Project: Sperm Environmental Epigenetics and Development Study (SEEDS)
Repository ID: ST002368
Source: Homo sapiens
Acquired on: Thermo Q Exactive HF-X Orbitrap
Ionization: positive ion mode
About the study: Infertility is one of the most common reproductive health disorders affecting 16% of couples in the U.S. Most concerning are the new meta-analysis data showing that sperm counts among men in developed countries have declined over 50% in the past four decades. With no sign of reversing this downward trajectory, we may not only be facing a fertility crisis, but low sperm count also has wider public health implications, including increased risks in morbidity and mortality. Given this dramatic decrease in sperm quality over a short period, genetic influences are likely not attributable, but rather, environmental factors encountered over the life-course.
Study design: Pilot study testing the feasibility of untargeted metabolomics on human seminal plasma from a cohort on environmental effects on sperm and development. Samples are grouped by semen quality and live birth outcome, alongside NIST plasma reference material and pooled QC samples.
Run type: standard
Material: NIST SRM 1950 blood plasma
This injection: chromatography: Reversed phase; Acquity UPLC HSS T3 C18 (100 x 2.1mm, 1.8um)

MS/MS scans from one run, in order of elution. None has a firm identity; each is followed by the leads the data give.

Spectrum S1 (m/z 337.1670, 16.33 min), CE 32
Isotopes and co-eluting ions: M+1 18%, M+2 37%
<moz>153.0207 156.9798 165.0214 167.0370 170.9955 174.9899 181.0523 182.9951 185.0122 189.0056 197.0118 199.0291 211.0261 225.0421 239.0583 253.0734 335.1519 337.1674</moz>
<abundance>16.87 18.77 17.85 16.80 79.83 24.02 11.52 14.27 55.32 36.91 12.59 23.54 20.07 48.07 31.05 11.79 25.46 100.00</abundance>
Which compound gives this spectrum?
Reads as metal adduct ion. A better scan would help confirm this. (p = 0.86)

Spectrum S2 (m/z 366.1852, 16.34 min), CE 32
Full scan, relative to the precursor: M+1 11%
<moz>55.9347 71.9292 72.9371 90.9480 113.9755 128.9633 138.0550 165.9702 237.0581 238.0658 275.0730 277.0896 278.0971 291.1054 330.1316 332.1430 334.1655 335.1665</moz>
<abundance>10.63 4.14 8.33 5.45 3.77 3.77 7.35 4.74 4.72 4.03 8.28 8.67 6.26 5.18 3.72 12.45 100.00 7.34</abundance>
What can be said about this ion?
Likely iron adduct ion: FeC14H35N4OCl+. (p = 0.84)

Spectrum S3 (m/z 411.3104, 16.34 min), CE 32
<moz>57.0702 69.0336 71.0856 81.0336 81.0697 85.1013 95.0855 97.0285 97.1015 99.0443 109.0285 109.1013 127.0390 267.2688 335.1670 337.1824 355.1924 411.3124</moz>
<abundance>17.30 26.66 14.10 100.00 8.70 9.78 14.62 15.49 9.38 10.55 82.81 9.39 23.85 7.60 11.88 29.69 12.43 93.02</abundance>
<label>"C4H9+" "C4H5O+" "C5H11+" "C5H5O+" "C6H9+" "C6H13+" "C7H11+" "C5H5O2+" "C7H13+" "C5H7O2+" "C6H5O2+" "C8H13+" "C6H7O3+" "C18H35O+ (C6H8O4 lost)" "" "" "" "precursor"</label>
Identity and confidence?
Tentative composition C24H43O5+. (p = 0.82) The spectrum may be mixed.

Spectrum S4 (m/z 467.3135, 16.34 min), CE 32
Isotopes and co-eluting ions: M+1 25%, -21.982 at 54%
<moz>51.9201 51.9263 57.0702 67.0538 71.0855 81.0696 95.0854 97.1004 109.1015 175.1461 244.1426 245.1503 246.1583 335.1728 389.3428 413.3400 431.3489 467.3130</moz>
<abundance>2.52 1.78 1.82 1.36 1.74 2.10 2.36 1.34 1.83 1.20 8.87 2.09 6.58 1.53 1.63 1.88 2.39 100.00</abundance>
<label>"" "" "C4H9+" "C5H7+" "C5H11+" "C6H9+" "C7H11+" "C7H13+" "C8H13+" "" "C14H21NaO2+•" "" "" "" "" "" "" "precursor"</label>
Identity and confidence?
Tentative composition C28H44NaO4+. Another ion of the same compound would help confirm this. (p = 0.83)

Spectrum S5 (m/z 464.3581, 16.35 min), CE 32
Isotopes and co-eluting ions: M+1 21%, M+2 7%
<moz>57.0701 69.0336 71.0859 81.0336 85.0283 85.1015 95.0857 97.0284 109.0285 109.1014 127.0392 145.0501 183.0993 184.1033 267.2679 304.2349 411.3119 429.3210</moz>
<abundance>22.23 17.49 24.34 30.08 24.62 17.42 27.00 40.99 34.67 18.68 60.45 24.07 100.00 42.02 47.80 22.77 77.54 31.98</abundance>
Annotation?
Mass differences fit H2O + NH3 to 429.3210. Fragments with one fitting formula: 145.0501 C6H9O4+, 127.0392 C6H7O3+, 109.1014 C8H13+, 109.0285 C6H5O2+, 97.0284 C5H5O2+, 95.0857 C7H11+, 85.1015 C6H13+, 85.0283 C4H5O2+, 81.0336 C5H5O+, 71.0859 C5H11+, 69.0336 C4H5O+, 57.0701 C4H9+. No confident formula. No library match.

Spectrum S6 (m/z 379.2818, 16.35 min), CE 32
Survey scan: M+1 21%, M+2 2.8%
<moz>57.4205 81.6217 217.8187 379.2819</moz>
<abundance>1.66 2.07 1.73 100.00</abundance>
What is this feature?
Composition C21H40NaO4+; not identified further. Another ion of the same compound would help confirm this.

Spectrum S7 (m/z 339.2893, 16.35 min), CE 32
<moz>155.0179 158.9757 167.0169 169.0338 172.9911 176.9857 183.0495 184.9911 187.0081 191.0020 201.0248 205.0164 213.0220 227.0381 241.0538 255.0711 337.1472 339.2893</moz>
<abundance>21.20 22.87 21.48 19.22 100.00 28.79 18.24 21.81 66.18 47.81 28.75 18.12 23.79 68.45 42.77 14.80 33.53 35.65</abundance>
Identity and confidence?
Composition C21H39O3+; not identified further. Another ion of the same compound would help confirm this. Some main peaks are unassigned, so the spectrum may be mixed. The spectrum may be mixed.

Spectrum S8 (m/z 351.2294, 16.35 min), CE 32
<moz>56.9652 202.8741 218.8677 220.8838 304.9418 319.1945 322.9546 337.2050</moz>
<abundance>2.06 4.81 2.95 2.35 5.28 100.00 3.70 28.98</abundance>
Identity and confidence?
Composition C22H32NaO2+; not identified further. Another ion of the same compound would help confirm this. Some main peaks are unassigned, so the spectrum may be mixed. The spectrum may be mixed.

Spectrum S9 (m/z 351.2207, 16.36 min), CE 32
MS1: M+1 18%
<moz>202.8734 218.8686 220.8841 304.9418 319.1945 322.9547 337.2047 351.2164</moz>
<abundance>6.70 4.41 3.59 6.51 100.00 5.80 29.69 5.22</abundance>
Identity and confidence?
Mass differences fit CH4O to 319.1945. Formula candidates: C17H35O5S+, score 0.21. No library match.

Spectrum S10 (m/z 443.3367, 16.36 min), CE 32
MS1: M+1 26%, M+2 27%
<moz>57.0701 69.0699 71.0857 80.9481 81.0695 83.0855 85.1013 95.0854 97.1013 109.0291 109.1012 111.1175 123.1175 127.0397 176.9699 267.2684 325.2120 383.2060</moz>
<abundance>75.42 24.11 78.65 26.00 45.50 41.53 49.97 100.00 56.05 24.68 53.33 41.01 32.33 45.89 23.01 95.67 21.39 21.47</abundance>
<label>"C4H9+" "C5H9+" "C5H11+" "" "C6H9+" "C6H11+" "C6H13+" "C7H11+" "C7H13+" "C6H5O2+" "C8H13+" "C8H15+" "C9H15+" "C6H7O3+" "" "C18H35O+ (C7H12O5 lost)" "" ""</label>
Best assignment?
Tentative composition C25H47O6+. (p = 0.53)

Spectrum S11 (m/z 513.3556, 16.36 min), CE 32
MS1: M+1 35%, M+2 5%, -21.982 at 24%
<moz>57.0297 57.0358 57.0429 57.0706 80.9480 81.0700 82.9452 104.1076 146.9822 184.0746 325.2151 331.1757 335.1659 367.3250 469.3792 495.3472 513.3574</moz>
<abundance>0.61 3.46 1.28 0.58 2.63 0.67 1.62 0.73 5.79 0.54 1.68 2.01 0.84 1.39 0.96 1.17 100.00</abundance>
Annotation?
Tentative composition C30H50NaO5+. Another ion of the same compound would help confirm this.

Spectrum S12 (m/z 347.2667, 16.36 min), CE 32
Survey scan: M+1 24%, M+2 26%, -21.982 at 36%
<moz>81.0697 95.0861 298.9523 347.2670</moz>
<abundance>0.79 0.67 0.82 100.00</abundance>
<label>"C6H9+" "C7H11+" "" "precursor"</label>
Which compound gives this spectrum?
Composition C19H36N2NaO2+; not identified further. Another ion of the same compound would help confirm this. (p = 0.98)

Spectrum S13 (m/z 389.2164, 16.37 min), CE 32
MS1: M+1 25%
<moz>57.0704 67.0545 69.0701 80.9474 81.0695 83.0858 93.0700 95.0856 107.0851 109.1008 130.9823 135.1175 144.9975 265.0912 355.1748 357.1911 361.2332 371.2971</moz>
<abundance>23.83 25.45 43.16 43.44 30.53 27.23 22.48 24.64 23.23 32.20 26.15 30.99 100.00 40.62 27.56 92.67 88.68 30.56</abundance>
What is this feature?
Mass differences fit CH4O to 357.1911. Fragments with one fitting formula: 109.1008 C8H13+, 107.0851 C8H11+, 95.0856 C7H11+, 93.0700 C7H9+, 83.0858 C6H11+, 81.0695 C6H9+, 69.0701 C5H9+, 67.0545 C5H7+, 57.0704 C4H9+. No confident formula. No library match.

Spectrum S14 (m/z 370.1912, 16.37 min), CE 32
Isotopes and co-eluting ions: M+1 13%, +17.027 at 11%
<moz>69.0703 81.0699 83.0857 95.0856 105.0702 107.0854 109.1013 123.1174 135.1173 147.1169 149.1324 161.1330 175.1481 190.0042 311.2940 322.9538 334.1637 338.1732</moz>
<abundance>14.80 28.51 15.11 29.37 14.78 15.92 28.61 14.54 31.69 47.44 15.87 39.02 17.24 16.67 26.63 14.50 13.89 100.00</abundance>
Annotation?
Fragments with one fitting formula: 161.1330 C12H17+, 149.1324 C11H17+, 147.1169 C11H15+, 135.1173 C10H15+, 123.1174 C9H15+, 109.1013 C8H13+, 107.0854 C8H11+, 105.0702 C8H9+, 95.0856 C7H11+, 83.0857 C6H11+, 81.0699 C6H9+, 69.0703 C5H9+. No confident formula. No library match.

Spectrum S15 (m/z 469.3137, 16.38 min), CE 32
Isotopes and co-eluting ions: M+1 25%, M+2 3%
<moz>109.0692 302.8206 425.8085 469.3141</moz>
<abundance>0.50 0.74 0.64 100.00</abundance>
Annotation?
Composition C24H46NaO7+; not identified further. Another ion of the same compound would help confirm this.

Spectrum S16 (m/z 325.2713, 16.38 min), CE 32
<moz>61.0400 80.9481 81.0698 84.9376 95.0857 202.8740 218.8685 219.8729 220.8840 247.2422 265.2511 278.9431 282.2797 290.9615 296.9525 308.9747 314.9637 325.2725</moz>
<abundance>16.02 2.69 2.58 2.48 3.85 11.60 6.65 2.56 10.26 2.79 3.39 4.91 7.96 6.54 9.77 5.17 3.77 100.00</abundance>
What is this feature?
Fragments with one fitting formula: 95.0857 C7H11+, 81.0698 C6H9+. No confident formula. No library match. The spectrum may be mixed.

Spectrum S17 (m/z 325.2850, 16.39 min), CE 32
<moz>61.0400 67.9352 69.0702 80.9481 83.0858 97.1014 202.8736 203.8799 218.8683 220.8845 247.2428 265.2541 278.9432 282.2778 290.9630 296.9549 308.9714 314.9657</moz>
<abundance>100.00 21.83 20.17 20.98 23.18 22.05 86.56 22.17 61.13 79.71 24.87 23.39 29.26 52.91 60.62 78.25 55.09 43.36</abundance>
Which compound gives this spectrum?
Composition C19H37N2O2+; not identified further. A better scan would help confirm this. The spectrum may be mixed.

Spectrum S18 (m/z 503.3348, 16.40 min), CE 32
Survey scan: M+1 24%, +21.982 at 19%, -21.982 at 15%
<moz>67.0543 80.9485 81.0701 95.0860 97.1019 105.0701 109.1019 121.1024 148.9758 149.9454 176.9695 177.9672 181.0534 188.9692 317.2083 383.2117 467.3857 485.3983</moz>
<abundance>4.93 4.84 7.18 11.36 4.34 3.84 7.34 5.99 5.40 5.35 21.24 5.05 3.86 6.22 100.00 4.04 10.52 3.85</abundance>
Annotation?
Fragments with one fitting formula: 95.0860 C7H11+, 81.0701 C6H9+. No confident formula. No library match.

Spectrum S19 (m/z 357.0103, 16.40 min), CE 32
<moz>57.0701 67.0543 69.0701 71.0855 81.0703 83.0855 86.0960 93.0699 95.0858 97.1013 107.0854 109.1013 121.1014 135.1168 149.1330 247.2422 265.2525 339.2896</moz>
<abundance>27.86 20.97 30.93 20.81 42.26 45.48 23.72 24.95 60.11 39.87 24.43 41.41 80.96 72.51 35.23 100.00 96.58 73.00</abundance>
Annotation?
Reads as inorganic or metal-containing ion. A better scan would help confirm this. (p = 0.78) The spectrum may be mixed.

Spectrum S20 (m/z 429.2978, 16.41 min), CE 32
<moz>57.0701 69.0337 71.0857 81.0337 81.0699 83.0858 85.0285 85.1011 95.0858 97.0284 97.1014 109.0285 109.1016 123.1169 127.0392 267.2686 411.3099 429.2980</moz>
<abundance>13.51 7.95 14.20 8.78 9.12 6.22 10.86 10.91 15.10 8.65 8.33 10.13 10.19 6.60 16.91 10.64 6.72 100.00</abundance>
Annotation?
Formula candidates: C25H42NaO4+, score 0.72. The first would be C25H42O4 as [M+Na]+. Assuming C25H42NaO4+: main product ions: 267.2686 C18H35O+, 127.0392 C6H7O3+, 123.1169 C9H15+, 109.1016 C8H13+, 109.0285 C6H5O2+, 97.1014 C7H13+, 97.0284 C5H5O2+, 95.0858 C7H11+, 85.1011 C6H13+, 85.0285 C4H5O2+, 83.0858 C6H11+, 81.0699 C6H9+, 81.0337 C5H5O+, 71.0857 C5H11+, 69.0337 C4H5O+, 57.0701 C4H9+. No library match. The spectrum may be mixed.

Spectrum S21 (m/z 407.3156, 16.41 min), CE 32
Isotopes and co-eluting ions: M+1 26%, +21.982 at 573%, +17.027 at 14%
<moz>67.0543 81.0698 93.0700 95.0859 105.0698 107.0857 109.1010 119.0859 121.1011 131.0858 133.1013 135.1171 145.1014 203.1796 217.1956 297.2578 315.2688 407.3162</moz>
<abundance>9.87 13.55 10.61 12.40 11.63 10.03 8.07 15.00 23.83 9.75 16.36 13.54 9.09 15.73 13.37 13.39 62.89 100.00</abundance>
<label>"C5H7+" "C6H9+" "C7H9+" "C7H11+" "C8H9+" "C8H11+" "C8H13+" "C9H11+" "C9H13+" "C10H11+" "C10H13+" "C10H15+" "C11H13+" "C15H23+" "C16H25+ (C9H18O4 lost)" "C22H33+ (C3H10O4 lost)" "C22H35O+ (C3H8O3 lost)" "precursor"</label>
Which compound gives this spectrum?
Likely formula C25H42O4 ([M+H]+, ion C25H43O4+). (p = 0.99)

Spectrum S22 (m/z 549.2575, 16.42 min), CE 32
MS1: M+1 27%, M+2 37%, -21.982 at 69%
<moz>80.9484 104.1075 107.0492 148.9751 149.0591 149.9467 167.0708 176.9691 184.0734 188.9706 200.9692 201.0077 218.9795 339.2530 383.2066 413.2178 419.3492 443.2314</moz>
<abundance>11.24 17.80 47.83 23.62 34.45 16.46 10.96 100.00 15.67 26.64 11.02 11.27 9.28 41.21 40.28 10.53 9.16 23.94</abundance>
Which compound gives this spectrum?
Fragments with one fitting formula: 167.0708 C9H11O3+, 107.0492 C7H7O+, 104.1075 C5H14NO+. Commonly read as 104.1075 (choline), though other structures fit. No confident formula. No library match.

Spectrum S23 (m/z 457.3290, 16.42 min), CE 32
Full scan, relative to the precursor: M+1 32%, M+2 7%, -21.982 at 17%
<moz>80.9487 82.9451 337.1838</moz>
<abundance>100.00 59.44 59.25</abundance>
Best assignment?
Composition C27H46NaO4+; not identified further. Another ion of the same compound would help confirm this.

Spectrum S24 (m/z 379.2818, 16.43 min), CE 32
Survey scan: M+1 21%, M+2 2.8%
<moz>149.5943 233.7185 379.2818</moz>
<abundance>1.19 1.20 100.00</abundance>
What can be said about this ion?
Composition C21H40NaO4+; not identified further. Another ion of the same compound would help confirm this.

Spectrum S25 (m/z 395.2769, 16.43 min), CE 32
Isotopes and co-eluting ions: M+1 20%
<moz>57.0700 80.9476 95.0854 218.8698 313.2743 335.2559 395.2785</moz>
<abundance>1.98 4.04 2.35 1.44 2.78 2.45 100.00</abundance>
<label>"C4H9+" "" "C7H11+" "" "C19H37O3+ (C2H3NaO2 lost)" "C19H36NaO3+ (C2H4O2 lost)" "precursor"</label>
Which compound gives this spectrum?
Tentative composition C21H40NaO5+. Another ion of the same compound would help confirm this. (p = 0.90)
